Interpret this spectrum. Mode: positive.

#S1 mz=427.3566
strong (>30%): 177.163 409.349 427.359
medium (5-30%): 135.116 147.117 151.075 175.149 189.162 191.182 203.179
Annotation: Likely formula C29H46O2 ([M+H]+, ion C29H47O2+). RT = 8.4 min

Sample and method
Organism or sample type: Mus musculus
MS platform: maXis
Preparation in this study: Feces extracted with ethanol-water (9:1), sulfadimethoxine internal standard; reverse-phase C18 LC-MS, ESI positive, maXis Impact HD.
Time: 2-3 months
Strain: FVB
Method: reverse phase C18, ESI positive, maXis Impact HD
Treatment: normal chow diet
Antibiotics: none
Extract: ethanol-water (9:1)
Health: TGFbrko
Material: feces
Data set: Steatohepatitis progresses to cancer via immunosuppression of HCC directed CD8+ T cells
